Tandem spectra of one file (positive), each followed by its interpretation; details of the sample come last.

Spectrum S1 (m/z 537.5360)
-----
81.0702; 2
262.2528; 5 = C18H32N+
281.2948; 32 = C18H37N2+
282.2787; 100 = C18H36NO+
283.2820; 7
299.3053; 24 = C18H39N2O+
537.5336; 5 = C34H69N2O2+ (precursor)
-----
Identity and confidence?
[M+H]+ of C34H68N2O2; a weak lead is N-[2-(hexadecanoylamino)ethyl]hexadecanamide, CCCCCCCCCCCCCCCC(=O)NCCNC(=O)CCCCCCCCCCCCCCC or something close to it. Estimated probability 0.68. Elutes at 425 s.
Candidates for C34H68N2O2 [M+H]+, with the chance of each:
68% N-[2-(hexadecanoylamino)ethyl]hexadecanamide, CCCCCCCCCCCCCCCC(=O)NCCNC(=O)CCCCCCCCCCCCCCC
32% other

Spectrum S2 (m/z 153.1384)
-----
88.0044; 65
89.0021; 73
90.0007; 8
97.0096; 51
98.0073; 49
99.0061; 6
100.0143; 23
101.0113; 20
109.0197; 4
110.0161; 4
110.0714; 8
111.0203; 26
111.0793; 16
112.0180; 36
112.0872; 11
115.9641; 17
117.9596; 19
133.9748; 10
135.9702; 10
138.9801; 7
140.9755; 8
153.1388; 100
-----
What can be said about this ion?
Composition C9H17N2+; not identified further. Another ion of the same compound would help confirm this. Some main peaks are unassigned, so the spectrum may be mixed. Elutes at 432 s.

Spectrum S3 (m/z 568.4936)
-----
55.0548; 14 = C4H7+
81.0701; 10 = C6H9+
83.0493; 9 = C5H7O+
83.0857; 8 = C6H11+
85.0649; 32 = C5H9O+
95.0857; 9 = C7H11+
99.0442; 100 = C5H7O2+
101.0598; 41 = C5H9O2+
105.0700; 13 = C8H9+
113.0598; 37 = C6H9O2+
119.0857; 8 = C9H11+
125.0599; 6 = C7H9O2+
129.0547; 16 = C6H9O3+
133.1013; 53
147.1169; 19 = C11H15+
151.1122; 10 = C10H15O+
157.1015; 14 = C12H13+
165.1278; 10 = C11H17O+
175.1119; 58 = C12H15O+
193.1225; 78 = C12H17O2+
211.1331; 77 = C12H19O3+
447.3481; 6
-----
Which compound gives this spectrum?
Composition C34H66NO5+; not identified further. A better scan would help confirm this. Estimated probability 0.95. Elutes at 432 s.

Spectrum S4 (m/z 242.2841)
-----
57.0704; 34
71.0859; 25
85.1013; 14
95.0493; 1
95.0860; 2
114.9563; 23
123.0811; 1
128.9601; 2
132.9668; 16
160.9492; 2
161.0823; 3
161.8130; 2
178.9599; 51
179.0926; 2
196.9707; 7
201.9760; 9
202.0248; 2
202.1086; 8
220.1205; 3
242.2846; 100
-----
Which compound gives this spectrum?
Composition C16H36N+; not identified further. Elutes at 429 s.

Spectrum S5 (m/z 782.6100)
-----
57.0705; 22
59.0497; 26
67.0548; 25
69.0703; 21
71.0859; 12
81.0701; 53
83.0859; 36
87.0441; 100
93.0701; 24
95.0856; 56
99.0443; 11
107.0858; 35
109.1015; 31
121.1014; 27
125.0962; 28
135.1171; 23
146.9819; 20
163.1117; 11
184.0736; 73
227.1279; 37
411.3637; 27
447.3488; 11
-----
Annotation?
Fragments with one fitting formula: 109.1015 C8H13+, 107.0858 C8H11+, 95.0856 C7H11+, 93.0701 C7H9+, 87.0441 C4H7O2+, 83.0859 C6H11+, 81.0701 C6H9+, 71.0859 C5H11+, 69.0703 C5H9+, 67.0548 C5H7+, 59.0497 C3H7O+, 57.0705 C4H9+. Elutes at 433 s.

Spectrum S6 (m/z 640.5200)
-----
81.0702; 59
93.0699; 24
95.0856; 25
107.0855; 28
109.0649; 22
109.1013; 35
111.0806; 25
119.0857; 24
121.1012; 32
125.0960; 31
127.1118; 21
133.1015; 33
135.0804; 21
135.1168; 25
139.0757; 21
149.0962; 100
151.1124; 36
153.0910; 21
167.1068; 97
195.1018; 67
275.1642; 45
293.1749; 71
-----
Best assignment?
Fragments with one fitting formula: 151.1124 C10H15O+, 119.0857 C9H11+, 109.1013 C8H13+, 107.0855 C8H11+, 95.0856 C7H11+, 93.0699 C7H9+, 81.0702 C6H9+. Elutes at 428 s.

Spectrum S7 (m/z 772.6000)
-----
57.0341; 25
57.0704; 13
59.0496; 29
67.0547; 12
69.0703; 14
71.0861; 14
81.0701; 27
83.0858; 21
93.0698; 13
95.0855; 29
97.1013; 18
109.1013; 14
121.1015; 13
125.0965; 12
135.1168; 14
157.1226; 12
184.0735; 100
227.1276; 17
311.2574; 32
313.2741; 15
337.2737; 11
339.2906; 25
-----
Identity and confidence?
Fragments with one fitting formula: 109.1013 C8H13+, 97.1013 C7H13+, 95.0855 C7H11+, 93.0698 C7H9+, 83.0858 C6H11+, 81.0701 C6H9+, 71.0861 C5H11+, 69.0703 C5H9+, 67.0547 C5H7+, 59.0496 C3H7O+, 57.0704 C4H9+, 57.0341 C3H5O+. Elutes at 430 s.

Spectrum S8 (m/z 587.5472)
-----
57.0341; 1 = C3H5O+
57.0704; 2 = C4H9+
59.0496; 9 = C3H7O+
67.0547; 1 = C5H7+
73.0652; 1 = C4H9O+
79.0541; 1 = C6H7+
81.0701; 4 = C6H9+
87.0444; 2 = C4H7O2+
95.0857; 2 = C7H11+
117.0914; 2 = C6H13O2+
121.1009; 1
133.1021; 1
135.1166; 1
175.1323; 1
237.2212; 2 = C16H29O+
275.1618; 17
276.1644; 1
297.2779; 6 = C19H37O2+
303.1936; 8
377.3781; 7
513.3537; 1
587.5493; 100 = C36H72N2NaO2+ (precursor)
-----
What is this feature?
Ion formula probably C36H72N2NaO2+. Another ion of the same compound would help confirm this. Estimated probability 0.59. Elutes at 435 s.

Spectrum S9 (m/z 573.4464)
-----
81.0700; 3
233.1150; 100 = C12H18NaO3+
234.1183; 4
261.1462; 11 = C14H22NaO3+
573.4490; 29 = C34H62NaO5+ (precursor)
-----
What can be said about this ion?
Ion formula probably C34H62NaO5+. Another ion of the same compound would help confirm this. Estimated probability 0.65. Elutes at 429 s.

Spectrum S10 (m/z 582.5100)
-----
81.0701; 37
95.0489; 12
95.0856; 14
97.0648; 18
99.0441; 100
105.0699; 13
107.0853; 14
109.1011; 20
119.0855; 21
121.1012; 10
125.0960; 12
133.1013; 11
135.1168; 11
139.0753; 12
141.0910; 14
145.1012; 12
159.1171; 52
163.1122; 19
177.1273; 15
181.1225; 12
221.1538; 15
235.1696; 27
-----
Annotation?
Candidate ion formulas, none certain: C35H68NO5+ (100% of fragment height). If right, neutral C35H64O5, [M+NH4]+. Under C35H68NO5+: fragment formulas: 235.1696 C15H23O2+, 221.1538 C14H21O2+, 181.1225 C11H17O2+, 177.1273 C12H17O+, 163.1122 C11H15O+, 159.1171 C12H15+, 145.1012 C11H13+, 141.0910 C8H13O2+, 139.0753 C8H11O2+, 119.0855 C9H11+, 109.1011 C8H13+, 107.0853 C8H11+, 105.0699 C8H9+, 99.0441 C5H7O2+, 97.0648 C6H9O+, 95.0856 C7H11+, 95.0489 C6H7O+, 81.0701 C6H9+. Elutes at 430 s.

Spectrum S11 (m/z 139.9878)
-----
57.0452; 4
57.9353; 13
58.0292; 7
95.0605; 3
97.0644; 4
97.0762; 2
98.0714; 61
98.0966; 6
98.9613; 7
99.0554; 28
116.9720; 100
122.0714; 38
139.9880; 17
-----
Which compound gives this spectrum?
Likely inorganic or metal-containing ion. A better scan would help confirm this. Estimated probability 0.78. Elutes at 429 s.

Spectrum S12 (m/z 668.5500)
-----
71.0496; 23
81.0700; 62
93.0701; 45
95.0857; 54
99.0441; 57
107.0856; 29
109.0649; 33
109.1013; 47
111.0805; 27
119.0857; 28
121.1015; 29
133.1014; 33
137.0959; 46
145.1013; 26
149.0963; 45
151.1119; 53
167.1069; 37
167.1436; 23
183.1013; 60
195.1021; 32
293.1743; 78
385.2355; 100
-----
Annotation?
Fragments with one fitting formula: 145.1013 C11H13+, 119.0857 C9H11+, 109.1013 C8H13+, 107.0856 C8H11+, 95.0857 C7H11+, 93.0701 C7H9+, 81.0700 C6H9+, 71.0496 C4H7O+. Candidate ion formulas, none certain: C39H74NO7+ (92% of fragment height). Elutes at 433 s.

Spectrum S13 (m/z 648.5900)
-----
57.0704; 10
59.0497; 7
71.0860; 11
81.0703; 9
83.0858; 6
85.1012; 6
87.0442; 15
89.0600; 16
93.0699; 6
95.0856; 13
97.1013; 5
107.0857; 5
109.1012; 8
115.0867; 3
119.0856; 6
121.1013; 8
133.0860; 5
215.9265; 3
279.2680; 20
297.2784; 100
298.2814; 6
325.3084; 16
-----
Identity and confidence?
Fragments with one fitting formula: 119.0856 C9H11+, 109.1012 C8H13+, 107.0857 C8H11+, 95.0856 C7H11+, 93.0699 C7H9+, 89.0600 C4H9O2+, 87.0442 C4H7O2+, 85.1012 C6H13+, 83.0858 C6H11+, 81.0703 C6H9+, 71.0860 C5H11+, 59.0497 C3H7O+, 57.0704 C4H9+. Candidate ion formulas, none certain: C41H78NO4+ (96% of fragment height). Elutes at 435 s.

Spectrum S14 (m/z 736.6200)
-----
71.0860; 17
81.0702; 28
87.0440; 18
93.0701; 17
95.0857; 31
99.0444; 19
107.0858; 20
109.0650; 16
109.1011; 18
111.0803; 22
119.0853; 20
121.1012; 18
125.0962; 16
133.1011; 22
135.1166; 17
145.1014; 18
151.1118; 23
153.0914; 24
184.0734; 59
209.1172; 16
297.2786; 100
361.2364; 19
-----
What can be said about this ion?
Fragments with one fitting formula: 145.1014 C11H13+, 119.0853 C9H11+, 109.1011 C8H13+, 107.0858 C8H11+, 95.0857 C7H11+, 93.0701 C7H9+, 87.0440 C4H7O2+, 81.0702 C6H9+, 71.0860 C5H11+. Elutes at 428 s.

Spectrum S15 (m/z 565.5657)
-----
57.0704; 5 = C4H9+
60.0449; 17 = C2H6NO+
71.0859; 4 = C5H11+
81.0702; 3
85.1013; 3
89.0598; 8
95.0858; 3
109.1012; 2
133.0863; 3
267.2684; 3
280.2632; 8 = C18H34NO+
281.2674; 2
281.2947; 34 = C18H37N2+
282.2787; 100 = C18H36NO+
283.2826; 6
299.3055; 27 = C18H39N2O+
309.3260; 32 = C20H41N2+
310.3097; 96 = C20H40NO+
311.3136; 6
327.3371; 24 = C20H43N2O+
565.5612; 10 = C36H73N2O2+ (precursor)
-----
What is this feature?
Likely N-[2-(hexadecanoylamino)ethyl]octadecanamide, CCCCCCCCCCCCCCCCCC(=O)NCCNC(=O)CCCCCCCCCCCCCCC or a close isomer (C36H72N2O2, [M+H]+). Estimated probability 0.73. Elutes at 435 s.
Candidates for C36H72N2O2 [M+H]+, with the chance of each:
73% N-[2-(hexadecanoylamino)ethyl]octadecanamide, CCCCCCCCCCCCCCCCCC(=O)NCCNC(=O)CCCCCCCCCCCCCCC
27% other

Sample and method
Sample origin: Homo sapiens
Instrument: Q Exactive
Study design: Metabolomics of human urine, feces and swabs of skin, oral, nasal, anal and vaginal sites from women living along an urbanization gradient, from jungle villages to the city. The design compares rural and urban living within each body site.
This injection: method: C18 positive ESI, Q Exactive; material: vagina; clinical group: healthy; extract: ethanol-water (9:1)
Dataset: Amerindians UrbanizationGradient
